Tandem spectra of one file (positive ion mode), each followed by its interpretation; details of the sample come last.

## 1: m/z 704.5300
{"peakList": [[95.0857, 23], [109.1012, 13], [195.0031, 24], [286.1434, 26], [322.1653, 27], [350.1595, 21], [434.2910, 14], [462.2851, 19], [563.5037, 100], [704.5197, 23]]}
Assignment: Best ion formula, uncertain: C38H74NO10+. The call may need more than this one scan. (p = 0.55). Retention 333 s.
Annotated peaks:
563.5037 C36H67O4+ (loss of C2H7NO6)
350.1595 C18H24NO6+
322.1653 C17H24NO5+
286.1434 C17H20NO3+
109.1012 C8H13+
95.0857 C7H11+

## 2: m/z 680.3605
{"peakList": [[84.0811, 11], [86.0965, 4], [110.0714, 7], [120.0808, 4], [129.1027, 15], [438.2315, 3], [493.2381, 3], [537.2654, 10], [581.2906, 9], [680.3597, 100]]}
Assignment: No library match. Formula: undetermined. Small ions: 129.1027 C6H13N2O+, 120.0808 C8H10N+, 110.0714 C5H8N3+, 86.0965 C5H12N+, 84.0811 C5H10N+. Possible markers: 120.0808 (phenylalanine immonium), 110.0714 (histidine immonium), 86.0965 (leucine or isoleucine immonium). Retention 108 s.

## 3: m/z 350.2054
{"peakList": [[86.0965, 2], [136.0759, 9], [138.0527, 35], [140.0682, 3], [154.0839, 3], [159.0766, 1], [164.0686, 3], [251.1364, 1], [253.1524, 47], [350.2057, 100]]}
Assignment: Ion C16H29N3NaO4+, likely [M+Na]+ of C16H29N3O4; structure open. (p = 0.99). Retention 89 s.
Ranked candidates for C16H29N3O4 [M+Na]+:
Val-Leu-Pro, CC(C)CC(NC(=O)C(N)C(C)C)C(=O)N1CCCC1C(=O)O: 22%
Val-Ile-Pro, CCC(C)C(NC(=O)C(N)C(C)C)C(=O)N1CCCC1C(=O)O: 14%
none of these: 64%
Annotated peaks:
350.2057 C16H29N3NaO4+ (precursor)
253.1524 C11H22N2NaO3+ (loss of C5H7NO)
164.0686 C7H11NNaO2+ (loss of C9H18N2O2)
154.0839 C6H13NNaO2+ (loss of C10H16N2O2)
140.0682 C5H11NNaO2+
138.0527 C5H9NNaO2+
136.0759 C8H10NO+
86.0965 C5H12N+

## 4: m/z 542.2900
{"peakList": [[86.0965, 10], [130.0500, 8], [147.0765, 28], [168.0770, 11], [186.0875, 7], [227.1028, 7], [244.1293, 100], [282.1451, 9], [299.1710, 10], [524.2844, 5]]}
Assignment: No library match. Candidate ion formulas, none certain: C26H44N3O7S+ 0.36. Small ions: 168.0770 C7H10N3O2+, 147.0765 C5H11N2O3+, 130.0500 C5H8NO3+, 86.0965 C5H12N+. Retention 90 s.

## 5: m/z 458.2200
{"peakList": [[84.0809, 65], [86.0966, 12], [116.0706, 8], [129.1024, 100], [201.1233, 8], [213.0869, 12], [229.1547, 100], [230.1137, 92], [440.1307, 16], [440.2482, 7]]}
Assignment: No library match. Formula: undetermined. Small ions: 129.1024 C6H13N2O+, 116.0706 C5H10NO2+, 86.0966 C5H12N+, 84.0809 C5H10N+. Possible markers: 84.0809 (lysine or pipecolate immonium). Retention 48 s.

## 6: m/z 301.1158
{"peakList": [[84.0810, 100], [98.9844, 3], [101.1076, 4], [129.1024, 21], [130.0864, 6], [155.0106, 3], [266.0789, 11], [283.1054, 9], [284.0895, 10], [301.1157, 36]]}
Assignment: Ion C9H22N2O7P+, likely [M+H]+ of C9H21N2O7P; structure open. (p = 0.76). Retention 270 s.
Ranked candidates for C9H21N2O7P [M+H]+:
NCCCCC(N)C(=O)OCC(O)COP(=O)(O)O (in silico): 18%
none of these: 82%
Annotated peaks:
301.1157 C9H22N2O7P+ (precursor)
284.0895 C9H19NO7P+ (loss of NH3)
283.1054 C9H20N2O6P+ (loss of H2O)
266.0789 C9H17NO6P+ (loss of H2O + NH3)
130.0864 C6H12NO2+ (loss of C3H10NO5P)
129.1024 C6H13N2O+ (loss of C3H9O6P)
101.1076 C5H13N2+
84.0810 C5H10N+

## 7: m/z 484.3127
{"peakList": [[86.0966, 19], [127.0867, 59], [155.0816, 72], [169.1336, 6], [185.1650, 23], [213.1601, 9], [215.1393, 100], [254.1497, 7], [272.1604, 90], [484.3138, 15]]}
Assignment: [M+H]+ of C23H41N5O6; a weak lead is CC(C)CC(NC(=O)C(N)C(C)C)C(=O)NCC(=O)N1CCCC1C(=O)NC(C(=O)O)C(C)C or something close to it. (p = 0.51). Retention 131 s.
Ranked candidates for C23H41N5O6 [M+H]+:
CC(C)CC(NC(=O)C(N)C(C)C)C(=O)NCC(=O)N1CCCC1C(=O)NC(C(=O)O)C(C)C: 20%
CCC(C)C(NC(=O)C(N)C(C)C)C(=O)NCC(=O)N1CCCC1C(=O)NC(C(=O)O)C(C)C (in silico): 4%
CCC(C)C(N)C(=O)NC(C(=O)NCC(=O)N1CCCC1C(=O)NC(C(=O)O)C(C)C)C(C)C (in silico): 3%
none of these: 73%
Annotated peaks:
484.3138 C23H42N5O6+ (precursor)
272.1604 C12H22N3O4+
254.1497 C12H20N3O3+
215.1393 C10H19N2O3+
213.1601 C11H21N2O2+
185.1650 C10H21N2O+
169.1336 C9H17N2O+
155.0816 C7H11N2O2+
127.0867 C6H11N2O+
86.0966 C5H12N+

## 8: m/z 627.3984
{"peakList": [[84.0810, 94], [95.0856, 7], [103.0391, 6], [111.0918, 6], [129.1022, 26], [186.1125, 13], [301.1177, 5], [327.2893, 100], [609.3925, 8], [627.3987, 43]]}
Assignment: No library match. Candidate ion formulas, none certain: C29H60N2O10P+ 0.45. Small ions: 129.1022 C6H13N2O+, 111.0918 C6H11N2+, 103.0391 C4H7O3+, 95.0856 C7H11+, 84.0810 C5H10N+. Possible markers: 84.0810 (lysine or pipecolate immonium). Retention 314 s.

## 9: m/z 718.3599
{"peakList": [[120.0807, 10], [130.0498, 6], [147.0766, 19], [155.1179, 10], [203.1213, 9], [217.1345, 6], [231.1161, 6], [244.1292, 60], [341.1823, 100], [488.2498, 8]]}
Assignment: [M+H]+ of C34H51N7O8S; a weak lead is CSCCC(NC(=O)C(N)C(C)C)C(=O)NC(Cc1ccccc1)C(=O)N1CCCC1C(=O)N1CCCC1C(=O)NC(CCC(N)=O)C(=O)O or something close to it. Class: Polypeptides. (p = 0.51). Retention 157 s.
Ranked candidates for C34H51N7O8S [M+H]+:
CCC(C)C(NC(=O)C(N)CSC)C(=O)NC(Cc1ccccc1)C(=O)N1CCCC1C(=O)N1CCCC1C(=O)NC(CCC(N)=O)C(=O)O (in silico): 6%
CSCCC(NC(=O)C(N)C(C)C)C(=O)NC(Cc1ccccc1)C(=O)N1CCCC1C(=O)N1CCCC1C(=O)NC(CCC(N)=O)C(=O)O: 5%
none of these: 89%
Annotated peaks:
341.1823 C15H25N4O5+
244.1292 C10H18N3O4+
217.1345 C13H17N2O+
203.1213 C9H19N2OS+
155.1179 C8H15N2O+
147.0766 C5H11N2O3+
130.0498 C5H8NO3+
120.0807 C8H10N+

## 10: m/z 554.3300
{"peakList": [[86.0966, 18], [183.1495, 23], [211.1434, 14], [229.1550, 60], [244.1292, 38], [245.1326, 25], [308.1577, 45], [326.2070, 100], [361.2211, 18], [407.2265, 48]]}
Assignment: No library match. Formula: undetermined. Small ions: 86.0966 C5H12N+. Retention 163 s.

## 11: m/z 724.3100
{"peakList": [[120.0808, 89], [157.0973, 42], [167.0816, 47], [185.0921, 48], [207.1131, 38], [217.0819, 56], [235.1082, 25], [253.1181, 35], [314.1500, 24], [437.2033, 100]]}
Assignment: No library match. Formula: undetermined. Small ions: 167.0816 C8H11N2O2+, 157.0973 C7H13N2O2+, 120.0808 C8H10N+. Possible markers: 120.0808 (phenylalanine immonium). Retention 109 s.

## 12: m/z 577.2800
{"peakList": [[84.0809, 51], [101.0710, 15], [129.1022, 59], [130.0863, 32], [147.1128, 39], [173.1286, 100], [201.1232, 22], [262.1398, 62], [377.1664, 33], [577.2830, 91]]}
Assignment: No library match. Formula: undetermined. Small ions: 173.1286 C8H17N2O2+, 147.1128 C6H15N2O2+, 130.0863 C6H12NO2+, 129.1022 C6H13N2O+, 101.0710 C4H9N2O+, 84.0809 C5H10N+. Possible markers: 84.0809 (lysine or pipecolate immonium). Retention 58 s.

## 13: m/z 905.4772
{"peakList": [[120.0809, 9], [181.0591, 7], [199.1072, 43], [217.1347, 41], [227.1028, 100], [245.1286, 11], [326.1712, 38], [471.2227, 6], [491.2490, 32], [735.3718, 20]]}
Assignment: [M+H]+ of C46H64N8O11; a weak lead is CC(NC(=O)C(N)C(C)C)C(=O)N1CCCC1C(=O)NC(Cc1ccccc1)C(=O)N1CCCC1C(=O)NC(CCC(=O)O)C(=O)NC(C(=O)NC(Cc1ccccc1)C(=O)O)C(C)C or something close to it. (p = 0.52). Retention 192 s.
Ranked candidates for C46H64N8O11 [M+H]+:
CC(NC(=O)C(N)C(C)C)C(=O)N1CCCC1C(=O)NC(Cc1ccccc1)C(=O)N1CCCC1C(=O)NC(CCC(=O)O)C(=O)NC(C(=O)NC(Cc1ccccc1)C(=O)O)C(C)C: 24%
none of these: 76%
Annotated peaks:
735.3718 C38H51N6O9+ (loss of C8H14N2O2)
326.1712 C15H24N3O5+
245.1286 C14H17N2O2+
227.1028 C10H15N2O4+
217.1347 C13H17N2O+
199.1072 C9H15N2O3+
120.0809 C8H10N+

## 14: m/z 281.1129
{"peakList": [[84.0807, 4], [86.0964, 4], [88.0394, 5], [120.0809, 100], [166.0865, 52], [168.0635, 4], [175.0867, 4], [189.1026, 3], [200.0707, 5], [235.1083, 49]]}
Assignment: [M+H]+ of C13H16N2O5; best candidate, uncertain: beta-aspartyl-phenylalanine, NC(CC(=O)NC(Cc1ccccc1)C(=O)O)C(=O)O. (p = 0.58). Retention 70 s.
Ranked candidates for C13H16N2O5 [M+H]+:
beta-aspartyl-phenylalanine, NC(CC(=O)NC(Cc1ccccc1)C(=O)O)C(=O)O: 58%
Asp-Phe, NC(CC(=O)O)C(=O)NC(Cc1ccccc1)C(=O)O: 5%
none of these: 37%
Annotated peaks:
235.1083 C12H15N2O3+ (loss of CH2O2)
200.0707 C12H10NO2+ (loss of CH7NO3)
166.0865 C9H12NO2+ (loss of C4H5NO3)
120.0809 C8H10N+ (loss of C5H7NO5)
88.0394 C3H6NO2+ (loss of C10H11NO3)
84.0807 C5H10N+ (loss of C8H7NO5)

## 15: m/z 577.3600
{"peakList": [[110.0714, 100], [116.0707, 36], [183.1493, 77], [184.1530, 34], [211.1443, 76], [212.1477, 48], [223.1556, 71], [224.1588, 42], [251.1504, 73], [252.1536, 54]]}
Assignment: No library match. Formula: undetermined. Small ions: 116.0707 C5H10NO2+, 110.0714 C5H8N3+. Possible markers: 110.0714 (histidine immonium). Retention 147 s.

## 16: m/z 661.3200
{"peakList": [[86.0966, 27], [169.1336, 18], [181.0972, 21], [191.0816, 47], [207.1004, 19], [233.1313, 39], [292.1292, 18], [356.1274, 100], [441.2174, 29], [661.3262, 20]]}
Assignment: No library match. Formula: undetermined. Small ions: 169.1336 C9H17N2O+, 86.0966 C5H12N+. Possible markers: 86.0966 (leucine or isoleucine immonium). Retention 132 s.

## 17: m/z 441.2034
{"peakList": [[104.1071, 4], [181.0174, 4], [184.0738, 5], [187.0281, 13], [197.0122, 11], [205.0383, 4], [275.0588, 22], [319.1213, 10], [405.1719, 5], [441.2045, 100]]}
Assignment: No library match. Formula: undetermined. Small ions: 104.1071 C5H14NO+. Possible markers: 104.1071 (choline). Retention 260 s.

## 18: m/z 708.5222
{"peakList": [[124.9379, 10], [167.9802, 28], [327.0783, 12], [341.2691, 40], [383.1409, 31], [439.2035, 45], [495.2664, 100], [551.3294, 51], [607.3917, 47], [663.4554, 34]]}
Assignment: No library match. Formula: undetermined. Retention 323 s.

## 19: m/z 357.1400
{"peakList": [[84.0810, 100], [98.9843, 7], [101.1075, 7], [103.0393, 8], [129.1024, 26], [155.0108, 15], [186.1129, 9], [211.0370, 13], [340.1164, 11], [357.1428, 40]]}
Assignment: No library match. Formula: undetermined. Small ions: 129.1024 C6H13N2O+, 103.0393 C4H7O3+, 101.1075 C5H13N2+, 84.0810 C5H10N+. Possible markers: 84.0810 (lysine or pipecolate immonium). Retention 276 s.

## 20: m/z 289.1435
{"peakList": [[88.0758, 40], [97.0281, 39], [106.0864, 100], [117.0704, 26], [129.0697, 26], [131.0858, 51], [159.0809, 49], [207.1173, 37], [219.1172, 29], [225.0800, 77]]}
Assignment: Composition C17H21O4+; not identified further. (p = 0.96). Retention 260 s.
Ranked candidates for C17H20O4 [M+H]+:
C=C1C(=O)OC2C1CCC(=C)C1CC(OC(C)=O)C(=C)C12: 7%
C=C1C(=O)OC2C1CC=C(C)C1CC(OC(C)=O)C(=C)C12: 4%
none of these: 89%
Annotated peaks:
207.1173 C16H15+ (loss of CH6O4)
159.0809 C11H11O+ (loss of C6H10O3)
131.0858 C10H11+ (loss of C7H10O4)
129.0697 C10H9+ (loss of C7H12O4)
117.0704 C9H9+ (loss of C8H12O4)
97.0281 C5H5O2+ (loss of C12H16O2)

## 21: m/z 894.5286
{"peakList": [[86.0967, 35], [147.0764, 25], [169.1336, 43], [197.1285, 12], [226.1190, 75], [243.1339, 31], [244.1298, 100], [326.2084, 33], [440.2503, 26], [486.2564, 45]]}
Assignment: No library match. Formula: undetermined. Small ions: 169.1336 C9H17N2O+, 147.0764 C5H11N2O3+, 86.0967 C5H12N+. Possible markers: 86.0967 (leucine or isoleucine immonium). Retention 163 s.

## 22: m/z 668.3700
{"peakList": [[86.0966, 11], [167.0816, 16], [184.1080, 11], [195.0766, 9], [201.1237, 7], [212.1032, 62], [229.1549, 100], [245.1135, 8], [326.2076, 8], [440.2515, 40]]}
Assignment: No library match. Candidate ion formulas, none certain: C40H50N3O6+ 0.14. Small ions: 167.0816 C8H11N2O2+, 86.0966 C5H12N+. Retention 153 s.

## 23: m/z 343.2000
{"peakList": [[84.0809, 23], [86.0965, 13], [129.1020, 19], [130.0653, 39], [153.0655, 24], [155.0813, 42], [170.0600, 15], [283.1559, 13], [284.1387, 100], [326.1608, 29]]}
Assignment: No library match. Formula: undetermined. Small ions: 155.0813 C7H11N2O2+, 130.0653 C9H8N+, 129.1020 C6H13N2O+, 86.0965 C5H12N+, 84.0809 C5H10N+. Possible markers: 130.0653 (indole methylene), 84.0809 (lysine or pipecolate immonium). Retention 72 s.

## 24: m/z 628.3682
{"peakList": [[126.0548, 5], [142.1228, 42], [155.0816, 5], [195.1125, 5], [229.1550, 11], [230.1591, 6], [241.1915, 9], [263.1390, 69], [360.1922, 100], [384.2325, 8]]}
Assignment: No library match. Formula: undetermined. Small ions: 142.1228 C8H16NO+, 126.0548 C6H8NO2+. Retention 172 s.

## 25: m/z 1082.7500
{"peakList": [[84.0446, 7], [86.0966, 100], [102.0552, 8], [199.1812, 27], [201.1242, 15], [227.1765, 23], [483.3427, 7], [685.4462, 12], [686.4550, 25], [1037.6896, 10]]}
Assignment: Ion C55H101N8O13+, likely [M+NH4]+ of C55H97N7O13; structure open. Class: Peptidomimetics. The selected precursor is its M+1 isotope peak. (p = 0.86). Retention 345 s.

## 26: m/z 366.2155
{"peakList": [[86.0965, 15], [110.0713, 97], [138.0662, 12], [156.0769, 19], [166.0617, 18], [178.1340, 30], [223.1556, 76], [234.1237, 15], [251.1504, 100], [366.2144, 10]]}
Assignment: [M+H]+ of C17H27N5O4; a weak lead is CC(C)CC(NC(=O)C(N)Cc1cnc[nH]1)C(=O)N1CCCC1C(=O)O or something close to it. (p = 0.52). Retention 71 s.
Ranked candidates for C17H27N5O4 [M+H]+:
CC(C)CC(NC(=O)C(N)Cc1cnc[nH]1)C(=O)N1CCCC1C(=O)O: 26%
CCC(C)C(NC(=O)C(N)Cc1cnc[nH]1)C(=O)N1CCCC1C(=O)O: 16%
none of these: 58%
Annotated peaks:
366.2144 C17H28N5O4+ (precursor)
251.1504 C12H19N4O2+ (loss of C5H9NO2)
234.1237 C12H16N3O2+ (loss of C5H12N2O2)
223.1556 C11H19N4O+ (loss of C6H9NO3)
178.1340 C10H16N3+ (loss of C7H12N2O4)
166.0617 C7H8N3O2+
156.0769 C6H10N3O2+
138.0662 C6H8N3O+
110.0713 C5H8N3+
86.0965 C5H12N+

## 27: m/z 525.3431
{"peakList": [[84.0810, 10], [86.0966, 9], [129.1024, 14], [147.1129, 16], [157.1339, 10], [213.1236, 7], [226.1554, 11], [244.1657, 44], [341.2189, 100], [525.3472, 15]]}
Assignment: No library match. Formula: undetermined. Small ions: 157.1339 C8H17N2O+, 147.1129 C6H15N2O2+, 129.1024 C6H13N2O+, 86.0966 C5H12N+, 84.0810 C5H10N+. Retention 90 s.

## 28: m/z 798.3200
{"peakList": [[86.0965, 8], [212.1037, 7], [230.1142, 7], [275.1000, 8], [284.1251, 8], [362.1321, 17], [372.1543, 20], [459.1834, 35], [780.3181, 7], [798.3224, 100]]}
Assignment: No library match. Formula: undetermined. Small ions: 86.0965 C5H12N+. Possible markers: 86.0965 (leucine or isoleucine immonium). Retention 142 s.

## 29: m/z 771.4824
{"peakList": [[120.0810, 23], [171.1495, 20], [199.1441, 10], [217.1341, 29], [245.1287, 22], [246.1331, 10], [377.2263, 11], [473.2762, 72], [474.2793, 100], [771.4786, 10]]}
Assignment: Best ion formula, uncertain: C40H64N7O8+. The selected precursor is its M+1 isotope peak. (p = 0.63). Retention 199 s.

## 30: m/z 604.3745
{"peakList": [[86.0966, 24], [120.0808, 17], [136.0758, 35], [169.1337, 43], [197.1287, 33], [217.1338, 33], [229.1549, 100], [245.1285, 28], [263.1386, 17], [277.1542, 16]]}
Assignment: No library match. Candidate ion formulas, none certain: C36H50N3O5+ 0.28. Small ions: 169.1337 C9H17N2O+, 136.0758 C8H10NO+, 120.0808 C8H10N+, 86.0966 C5H12N+. Possible markers: 136.0758 (tyrosine immonium), 120.0808 (phenylalanine immonium), 86.0966 (leucine or isoleucine immonium). Retention 172 s.

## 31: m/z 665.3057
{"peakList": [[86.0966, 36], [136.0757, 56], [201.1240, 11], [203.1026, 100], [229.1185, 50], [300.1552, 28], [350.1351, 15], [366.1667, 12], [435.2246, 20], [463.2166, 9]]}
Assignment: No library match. Formula: undetermined. Small ions: 136.0757 C8H10NO+, 86.0966 C5H12N+. Possible markers: 136.0757 (tyrosine immonium), 86.0966 (leucine or isoleucine immonium). Retention 106 s.

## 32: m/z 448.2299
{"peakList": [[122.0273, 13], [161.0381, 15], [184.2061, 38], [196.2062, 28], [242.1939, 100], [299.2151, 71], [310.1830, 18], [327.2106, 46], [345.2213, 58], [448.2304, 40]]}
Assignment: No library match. Candidate ion formulas, none certain: C20H38N3O4S2+ 0.53. Top candidate: [M+H]+ of C20H37N3O4S2. Under C20H38N3O4S2+: fragment formulas: 345.2213 C17H33N2O3S+, 327.2106 C17H31N2O2S+, 310.1830 C17H28NO2S+, 299.2151 C16H31N2OS+, 242.1939 C14H28NS+, 196.2062 C13H26N+, 184.2061 C12H26N+, 122.0273 C3H8NO2S+. Retention 308 s.

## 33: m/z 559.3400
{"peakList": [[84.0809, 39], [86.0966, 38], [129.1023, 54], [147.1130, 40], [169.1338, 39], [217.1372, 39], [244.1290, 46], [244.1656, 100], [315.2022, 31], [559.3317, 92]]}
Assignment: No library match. Formula: undetermined. Small ions: 169.1338 C9H17N2O+, 147.1130 C6H15N2O2+, 129.1023 C6H13N2O+, 86.0966 C5H12N+, 84.0809 C5H10N+. Possible markers: 86.0966 (leucine or isoleucine immonium), 84.0809 (lysine or pipecolate immonium). Retention 58 s.

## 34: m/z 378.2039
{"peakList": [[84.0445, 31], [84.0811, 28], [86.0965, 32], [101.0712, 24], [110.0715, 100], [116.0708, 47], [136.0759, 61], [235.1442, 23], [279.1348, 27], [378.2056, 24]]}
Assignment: [M+H]+ of C19H27N3O5; a weak lead is Tyr-Val-Pro, CC(C)C(NC(=O)C(N)Cc1ccc(O)cc1)C(=O)N1CCCC1C(=O)O or something close to it. (p = 0.51). Retention 89 s.
Ranked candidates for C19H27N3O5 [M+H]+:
Tyr-Val-Pro, CC(C)C(NC(=O)C(N)Cc1ccc(O)cc1)C(=O)N1CCCC1C(=O)O: 10%
Val-Tyr-Pro, CC(C)C(N)C(=O)NC(Cc1ccc(O)cc1)C(=O)N1CCCC1C(=O)O: 9%
none of these: 81%
Annotated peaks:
378.2056 C19H28N3O5+ (precursor)
279.1348 C14H19N2O4+ (loss of C5H9NO)
235.1442 C13H19N2O2+ (loss of C6H9NO3)
136.0759 C8H10NO+
116.0708 C5H10NO2+
110.0715 C5H8N3+
101.0712 C4H9N2O+
86.0965 C5H12N+
84.0811 C5H10N+
84.0445 C4H6NO+

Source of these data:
Organism or sample type: Bacillus subtilis
Instrument: Q Exactive
Preparation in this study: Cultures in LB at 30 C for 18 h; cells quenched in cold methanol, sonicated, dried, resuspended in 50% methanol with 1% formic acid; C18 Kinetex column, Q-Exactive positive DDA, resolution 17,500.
Medium: LB
Dataset: Bacilus subtilis fungus interaction II
Repository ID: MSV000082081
